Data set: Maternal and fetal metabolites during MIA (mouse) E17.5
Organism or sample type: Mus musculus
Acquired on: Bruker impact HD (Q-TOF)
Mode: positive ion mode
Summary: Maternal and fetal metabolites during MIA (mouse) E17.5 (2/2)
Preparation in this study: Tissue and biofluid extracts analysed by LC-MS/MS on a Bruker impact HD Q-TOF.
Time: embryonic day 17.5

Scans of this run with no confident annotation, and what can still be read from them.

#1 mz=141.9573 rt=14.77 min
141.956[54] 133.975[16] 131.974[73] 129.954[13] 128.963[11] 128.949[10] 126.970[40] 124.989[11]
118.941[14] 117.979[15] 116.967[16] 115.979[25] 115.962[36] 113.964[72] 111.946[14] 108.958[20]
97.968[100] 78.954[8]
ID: Reads as inorganic or metal-containing ion. Confidence 0.80.

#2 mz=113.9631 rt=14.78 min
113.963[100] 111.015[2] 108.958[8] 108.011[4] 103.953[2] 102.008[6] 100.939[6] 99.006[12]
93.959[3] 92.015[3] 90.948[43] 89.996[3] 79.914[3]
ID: Reads as inorganic or metal-containing ion. Confidence 0.80.

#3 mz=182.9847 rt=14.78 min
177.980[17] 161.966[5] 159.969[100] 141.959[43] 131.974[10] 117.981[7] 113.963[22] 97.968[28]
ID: Reads as inorganic or metal-containing ion. Confidence 0.80.

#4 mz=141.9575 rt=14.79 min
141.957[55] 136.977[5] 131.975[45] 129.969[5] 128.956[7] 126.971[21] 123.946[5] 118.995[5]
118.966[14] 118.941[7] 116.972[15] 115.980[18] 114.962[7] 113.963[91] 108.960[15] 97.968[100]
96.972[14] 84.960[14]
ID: Reads as inorganic or metal-containing ion. Confidence 0.80.

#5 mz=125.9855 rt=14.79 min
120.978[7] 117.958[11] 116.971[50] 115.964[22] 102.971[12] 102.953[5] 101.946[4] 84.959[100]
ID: Reads as inorganic or metal-containing ion. Confidence 0.80.

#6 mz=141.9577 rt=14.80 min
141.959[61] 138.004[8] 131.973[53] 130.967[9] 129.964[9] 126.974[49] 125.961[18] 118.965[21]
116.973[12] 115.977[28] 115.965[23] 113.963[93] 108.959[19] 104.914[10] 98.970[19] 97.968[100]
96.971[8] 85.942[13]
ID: Reads as inorganic or metal-containing ion. Confidence 0.80.

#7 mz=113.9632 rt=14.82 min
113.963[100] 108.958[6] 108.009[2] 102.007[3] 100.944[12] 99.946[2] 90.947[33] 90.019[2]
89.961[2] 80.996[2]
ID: Reads as inorganic or metal-containing ion. Confidence 0.80.

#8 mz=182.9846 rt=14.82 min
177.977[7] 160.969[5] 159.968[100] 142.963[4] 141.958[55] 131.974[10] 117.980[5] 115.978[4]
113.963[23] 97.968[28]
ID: Reads as inorganic or metal-containing ion. Confidence 0.80.

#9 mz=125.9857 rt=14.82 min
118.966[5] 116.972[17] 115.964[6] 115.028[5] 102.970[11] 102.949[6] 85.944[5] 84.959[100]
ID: Reads as inorganic or metal-containing ion. Confidence 0.80.

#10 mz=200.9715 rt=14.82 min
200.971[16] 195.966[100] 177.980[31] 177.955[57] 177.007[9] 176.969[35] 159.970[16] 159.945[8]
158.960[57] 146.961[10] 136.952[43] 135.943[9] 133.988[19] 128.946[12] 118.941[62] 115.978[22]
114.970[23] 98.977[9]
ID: Reads as inorganic or metal-containing ion. Confidence 0.80.

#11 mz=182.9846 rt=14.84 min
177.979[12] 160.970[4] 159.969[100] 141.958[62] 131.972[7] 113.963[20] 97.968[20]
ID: Reads as inorganic or metal-containing ion. Confidence 0.80.

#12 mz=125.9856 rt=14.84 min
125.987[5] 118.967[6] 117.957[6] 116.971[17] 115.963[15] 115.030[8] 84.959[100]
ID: Reads as inorganic or metal-containing ion. Confidence 0.80.

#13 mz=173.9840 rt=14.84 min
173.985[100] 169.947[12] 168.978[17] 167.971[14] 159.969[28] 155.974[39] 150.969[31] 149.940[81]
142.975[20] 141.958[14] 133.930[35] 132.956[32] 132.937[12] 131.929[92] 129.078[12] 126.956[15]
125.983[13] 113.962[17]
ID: Reads as inorganic or metal-containing ion. Confidence 0.80.

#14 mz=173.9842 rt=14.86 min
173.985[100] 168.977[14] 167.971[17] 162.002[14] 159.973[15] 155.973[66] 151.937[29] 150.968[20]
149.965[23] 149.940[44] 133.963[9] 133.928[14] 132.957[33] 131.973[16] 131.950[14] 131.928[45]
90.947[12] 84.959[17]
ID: Reads as inorganic or metal-containing ion. Confidence 0.65.

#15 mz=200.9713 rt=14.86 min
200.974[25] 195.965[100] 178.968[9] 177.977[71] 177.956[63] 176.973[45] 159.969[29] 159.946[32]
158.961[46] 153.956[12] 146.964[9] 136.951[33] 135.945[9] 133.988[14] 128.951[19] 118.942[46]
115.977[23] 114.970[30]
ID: Reads as inorganic or metal-containing ion. Confidence 0.80.

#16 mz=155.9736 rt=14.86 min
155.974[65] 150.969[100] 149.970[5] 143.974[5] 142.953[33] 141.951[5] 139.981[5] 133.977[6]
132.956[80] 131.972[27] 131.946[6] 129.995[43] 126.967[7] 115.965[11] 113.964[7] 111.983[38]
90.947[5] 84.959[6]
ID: Reads as inorganic or metal-containing ion. Confidence 0.80.

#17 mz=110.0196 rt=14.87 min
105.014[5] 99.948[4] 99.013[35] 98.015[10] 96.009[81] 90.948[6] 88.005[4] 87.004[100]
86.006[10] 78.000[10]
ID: Reads as magnesium adduct ion (MgC2H7O2Na+). A better scan would help confirm this. Confidence 0.79.

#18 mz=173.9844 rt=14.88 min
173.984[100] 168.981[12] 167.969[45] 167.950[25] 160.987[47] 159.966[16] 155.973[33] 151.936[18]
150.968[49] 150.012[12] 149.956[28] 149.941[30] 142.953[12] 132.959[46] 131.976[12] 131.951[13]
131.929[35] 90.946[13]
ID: Reads as inorganic or metal-containing ion. Confidence 0.80.

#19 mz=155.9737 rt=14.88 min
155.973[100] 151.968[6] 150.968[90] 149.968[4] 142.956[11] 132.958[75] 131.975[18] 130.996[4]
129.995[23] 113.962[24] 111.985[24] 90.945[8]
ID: Reads as inorganic or metal-containing ion. Confidence 0.80.

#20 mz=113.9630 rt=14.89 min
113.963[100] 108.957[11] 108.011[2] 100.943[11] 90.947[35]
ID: Reads as inorganic or metal-containing ion. Confidence 0.80.

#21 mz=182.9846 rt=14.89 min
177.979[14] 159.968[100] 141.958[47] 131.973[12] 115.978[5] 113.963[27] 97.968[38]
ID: Reads as inorganic or metal-containing ion. Confidence 0.80.

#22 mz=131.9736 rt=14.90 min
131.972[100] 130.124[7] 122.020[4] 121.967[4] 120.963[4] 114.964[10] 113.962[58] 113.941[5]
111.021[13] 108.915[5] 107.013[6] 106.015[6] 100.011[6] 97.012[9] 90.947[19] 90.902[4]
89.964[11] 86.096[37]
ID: Reads as inorganic or metal-containing ion. Confidence 0.80.

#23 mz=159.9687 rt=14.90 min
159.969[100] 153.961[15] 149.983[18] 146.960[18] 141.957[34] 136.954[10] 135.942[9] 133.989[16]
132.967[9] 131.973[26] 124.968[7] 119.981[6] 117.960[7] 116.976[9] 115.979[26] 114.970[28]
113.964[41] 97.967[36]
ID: Reads as inorganic or metal-containing ion. Confidence 0.80.

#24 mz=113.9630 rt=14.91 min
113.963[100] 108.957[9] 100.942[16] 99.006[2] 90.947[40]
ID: Reads as inorganic or metal-containing ion. Confidence 0.80.

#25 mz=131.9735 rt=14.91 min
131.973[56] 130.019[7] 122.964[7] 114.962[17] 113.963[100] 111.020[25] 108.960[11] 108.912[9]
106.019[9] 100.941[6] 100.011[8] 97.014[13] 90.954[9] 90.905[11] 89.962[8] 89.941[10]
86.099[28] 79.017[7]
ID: Reads as inorganic or metal-containing ion. Confidence 0.80.
